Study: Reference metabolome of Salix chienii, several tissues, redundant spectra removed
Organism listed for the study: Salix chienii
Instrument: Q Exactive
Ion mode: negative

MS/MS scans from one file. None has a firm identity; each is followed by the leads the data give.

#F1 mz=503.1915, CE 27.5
145.029:100[C9H5O2-] 503.192:58[precursor] 117.035:25[C8H5O-] 163.040:9[C9H7O3-] 119.050:7[C8H7O-] 59.014:6[C2H3O2-]
What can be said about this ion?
C26H31O10-; most likely C26H32O10 as [M-H]-. No structure assigned. Estimated probability 0.87.

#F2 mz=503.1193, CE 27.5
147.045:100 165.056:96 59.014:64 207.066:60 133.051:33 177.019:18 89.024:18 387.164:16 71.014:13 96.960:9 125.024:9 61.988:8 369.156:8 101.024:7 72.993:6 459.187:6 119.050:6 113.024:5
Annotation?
Formula candidates: C16H27N2O14S-, score 0.82. Assuming C16H27N2O14S-: fragment formulas: 387.164 C13H27N2O11-, 207.066 C11H11O4-, 177.019 C9H5O4-, 165.056 C9H9O3-, 147.045 C9H7O2-, 133.051 C5H9O4-, 125.024 C6H5O3-, 119.050 C8H7O-, 113.024 C5H5O3-, 101.024 C4H5O3-, 96.960 HO4S-, 89.024 C3H5O3-, 72.993 C2HO3-, 71.014 C3H3O2-, 59.014 C2H3O2-. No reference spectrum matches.

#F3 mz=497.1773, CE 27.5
317.114:100[C16H17N2O5-] 479.166:96[C22H27N2O10- (loss of H2O)] 273.124:93[C15H17N2O3-] 148.040:75[C8H6NO2-] 255.114:57[C15H15N2O2-] 124.077:42[C7H10NO-] 335.124:39[C16H19N2O6-] 122.061:32[C7H8NO-] 227.119:31[C14H15N2O-] 225.067:29[C13H9N2O2-] 215.119:27[C13H15N2O-] 497.175:26[precursor] 96.960:25 150.056:24[C8H8NO2-] 240.090:23[C14H12N2O2-•] 299.105:22[C16H15N2O4-] 59.014:18[C2H3O2-] 243.114:18[C14H15N2O2-]
What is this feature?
C22H29N2O11-; most likely C22H30N2O11 as [M-H]-. No structure assigned. Estimated probability 0.80.

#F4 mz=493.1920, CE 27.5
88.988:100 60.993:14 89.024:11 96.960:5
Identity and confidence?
Formula candidates: C21H33O13-, score 0.88. Assuming C21H33O13-: fragments: 89.024 C3H5O3-, 88.988 C2HO4-, 60.993 CHO3-. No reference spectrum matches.

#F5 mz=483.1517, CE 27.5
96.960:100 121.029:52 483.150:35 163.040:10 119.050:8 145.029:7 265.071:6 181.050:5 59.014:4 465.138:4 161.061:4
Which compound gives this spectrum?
C22H27O12-; most likely C22H28O12 as [M-H]-. No structure assigned. Some main peaks are unassigned, so the spectrum may be mixed.

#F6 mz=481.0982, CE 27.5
193.014:100[C9H5O5-] 125.024:100[C6H5O3-] 481.098:80[precursor] 463.088:75[C21H19O12- (loss of H2O)] 283.025:47 355.067:42[C15H15O10-] 178.999:35 151.004:35 167.035:26[C8H7O4-] 165.019:25[C8H5O4-] 153.019:22[C7H5O4-] 137.024:17[C7H5O3-] 57.034:16[C3H5O-] 255.030:15 191.035:13[C10H7O4-] 301.035:13[C15H9O7-] 233.046:10[C12H9O5-] 139.040:10[C7H7O3-]
Annotation?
Tentatively O=C1c2c(O)cc(O)cc2OC(c2cc(O)c(OC3OC(CO)C(O)C(O)C3O)c(O)c2)C1O or a related isomer (C21H22O13, [M-H]-). Estimated probability 0.52.

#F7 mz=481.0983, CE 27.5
125.024:100[C6H5O3-] 193.014:91[C9H5O5-] 481.097:75[precursor] 463.088:73[C21H19O12- (loss of H2O)] 283.025:41 355.066:40[C15H15O10-] 151.004:33 178.999:32 167.035:26[C8H7O4-] 153.019:26[C7H5O4-] 165.019:23[C8H5O4-] 78.919:21 57.034:16[C3H5O-] 137.025:16[C7H5O3-] 191.034:14[C10H7O4-] 255.030:13 275.056:12[C14H11O6-] 191.056:10[C7H11O6-]
Annotation?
Tentatively O=C1c2c(O)cc(O)cc2OC(c2cc(O)c(OC3OC(CO)C(O)C(O)C3O)c(O)c2)C1O or a related isomer (C21H22O13, [M-H]-). Estimated probability 0.52.

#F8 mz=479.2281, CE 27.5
145.029:100[C9H5O2-] 479.228:60[precursor] 117.035:25[C8H5O-] 163.040:7[C9H7O3-] 119.050:6[C8H7O-] 61.988:5
Annotation?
C25H35O9-; most likely C25H36O9 as [M-H]-. No structure assigned. Estimated probability 0.85.
